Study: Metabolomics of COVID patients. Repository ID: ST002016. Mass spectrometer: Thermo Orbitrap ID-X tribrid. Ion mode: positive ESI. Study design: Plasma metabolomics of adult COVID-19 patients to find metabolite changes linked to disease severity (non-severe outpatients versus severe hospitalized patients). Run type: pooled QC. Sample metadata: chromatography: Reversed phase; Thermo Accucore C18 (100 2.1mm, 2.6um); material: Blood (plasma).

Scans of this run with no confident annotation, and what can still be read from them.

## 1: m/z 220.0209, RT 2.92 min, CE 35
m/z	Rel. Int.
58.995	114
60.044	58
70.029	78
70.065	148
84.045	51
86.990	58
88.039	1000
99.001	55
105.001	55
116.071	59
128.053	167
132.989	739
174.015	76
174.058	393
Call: [M+H]+ of C6H9N3O2S2; best candidate, uncertain: Cc1nnc(SCC(N)C(=O)O)s1. (p = 0.57).
Possible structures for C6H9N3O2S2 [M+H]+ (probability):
Cc1nnc(SCC(N)C(=O)O)s1 (57%)
Cc1nsc(SCC(N)C(=O)O)n1 (8%)
none of these (35%)

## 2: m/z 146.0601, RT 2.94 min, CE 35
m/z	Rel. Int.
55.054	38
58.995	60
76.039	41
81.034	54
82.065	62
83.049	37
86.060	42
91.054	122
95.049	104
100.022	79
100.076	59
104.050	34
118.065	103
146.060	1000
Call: Losses from the precursor: CO to 118.065, C2H2O to 104.050. Ion formula C9H8NO+; adduct and structure open. Possibly formed in the source.

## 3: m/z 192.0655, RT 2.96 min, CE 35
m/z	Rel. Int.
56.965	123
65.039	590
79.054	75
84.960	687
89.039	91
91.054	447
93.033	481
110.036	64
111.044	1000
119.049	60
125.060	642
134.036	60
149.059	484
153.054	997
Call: Losses from the precursor: HNCO to 149.059. Tentative composition C10H10NO3+. (p = 0.76)

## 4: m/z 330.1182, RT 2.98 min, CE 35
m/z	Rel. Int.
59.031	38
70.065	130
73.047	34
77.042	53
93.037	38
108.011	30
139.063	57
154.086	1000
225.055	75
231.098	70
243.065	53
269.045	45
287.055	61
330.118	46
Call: Losses from the precursor: C6H8O6 to 154.086. Tentative composition C14H20NO8+. (p = 0.56)

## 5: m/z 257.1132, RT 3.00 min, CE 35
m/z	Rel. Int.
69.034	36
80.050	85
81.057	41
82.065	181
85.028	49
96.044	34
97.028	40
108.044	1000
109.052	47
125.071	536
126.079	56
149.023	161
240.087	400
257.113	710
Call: Losses from the precursor: NH3 to 240.087, C5H8O4 to 125.071. [M+H]+ of C11H16N2O5; best candidate, uncertain: 1-(beta-Ribofuranosyl)-1,4-dihydronicotinamide, NC(=O)C1=CN(C2OC(CO)C(O)C2O)C=CC1. (p = 0.52).
Possible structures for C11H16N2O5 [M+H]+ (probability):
1-(beta-Ribofuranosyl)-1,4-dihydronicotinamide, NC(=O)C1=CN(C2OC(CO)C(O)C2O)C=CC1 (52%)
none of these (48%)

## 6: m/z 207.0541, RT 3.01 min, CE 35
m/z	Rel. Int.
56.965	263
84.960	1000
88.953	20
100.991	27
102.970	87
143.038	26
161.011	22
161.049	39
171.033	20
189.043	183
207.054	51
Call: Reads as calcium adduct ion (CaC6H15O5+). (p = 0.84) The spectrum may be mixed.

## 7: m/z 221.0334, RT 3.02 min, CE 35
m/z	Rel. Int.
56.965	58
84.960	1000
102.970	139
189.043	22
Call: Reads as inorganic or metal-containing ion. (p = 0.80) The spectrum may be mixed.

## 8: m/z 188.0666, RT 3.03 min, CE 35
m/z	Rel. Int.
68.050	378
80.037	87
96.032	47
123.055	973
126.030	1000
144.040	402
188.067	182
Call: Likely Hydroxymetronidazole, O=[N+]([O-])c1cnc(CO)n1CCO (C6H9N3O4, [M+H]+). (p = 0.81).
Possible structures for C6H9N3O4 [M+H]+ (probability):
Hydroxymetronidazole, O=[N+]([O-])c1cnc(CO)n1CCO (81%)
none of these (19%)

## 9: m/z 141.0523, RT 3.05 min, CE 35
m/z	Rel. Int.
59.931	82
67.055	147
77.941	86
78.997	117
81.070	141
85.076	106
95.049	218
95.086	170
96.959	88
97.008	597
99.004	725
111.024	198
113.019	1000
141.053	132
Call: No annotation.

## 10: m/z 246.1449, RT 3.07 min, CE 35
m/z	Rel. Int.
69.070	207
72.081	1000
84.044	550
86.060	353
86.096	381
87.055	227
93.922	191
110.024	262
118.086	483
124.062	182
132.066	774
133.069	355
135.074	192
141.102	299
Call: Tentative composition C10H20N3O4+. (p = 0.76)

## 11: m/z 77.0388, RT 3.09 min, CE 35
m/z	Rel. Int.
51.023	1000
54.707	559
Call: Ion formula C6H5+; adduct and structure open. Another ion of the same compound would help confirm this. (p = 0.98)

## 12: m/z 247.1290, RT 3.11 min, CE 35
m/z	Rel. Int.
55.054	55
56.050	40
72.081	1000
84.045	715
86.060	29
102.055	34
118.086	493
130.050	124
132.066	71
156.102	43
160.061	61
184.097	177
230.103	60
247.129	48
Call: Losses from the precursor: C5H7NO3 to 118.086. Likely gamma-glutamylvaline, CC(C)C(NC(=O)CCC(N)C(=O)O)C(=O)O (C10H18N2O5, [M+H]+). (p = 0.71).
Possible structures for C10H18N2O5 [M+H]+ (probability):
gamma-glutamylvaline, CC(C)C(NC(=O)CCC(N)C(=O)O)C(=O)O (71%)
2-amino-5-[[(1S)-1-carboxybutyl]amino]-5-oxopentanoic acid, CCCC(NC(=O)CCC(N)C(=O)O)C(=O)O (4%)
none of these (25%)

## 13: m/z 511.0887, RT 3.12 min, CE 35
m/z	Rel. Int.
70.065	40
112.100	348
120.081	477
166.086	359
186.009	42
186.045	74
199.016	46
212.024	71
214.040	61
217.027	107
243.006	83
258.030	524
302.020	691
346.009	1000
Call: Low-mass fragments fit 166.086 C9H12NO2+, 120.081 C8H10N+. Often a marker: 120.081 (phenylalanine immonium); isomers are possible.

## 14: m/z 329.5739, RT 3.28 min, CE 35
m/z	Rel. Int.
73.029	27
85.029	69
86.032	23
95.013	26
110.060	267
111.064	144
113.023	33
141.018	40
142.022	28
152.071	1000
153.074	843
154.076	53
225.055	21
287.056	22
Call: Low-mass fragments fit 110.060 C6H8NO+, 85.029 C4H5O2+. The spectrum may be mixed.

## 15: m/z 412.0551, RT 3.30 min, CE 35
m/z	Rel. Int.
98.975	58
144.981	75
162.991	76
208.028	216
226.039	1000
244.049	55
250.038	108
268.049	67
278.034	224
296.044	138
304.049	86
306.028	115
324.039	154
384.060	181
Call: Losses from the precursor: CO to 384.060.
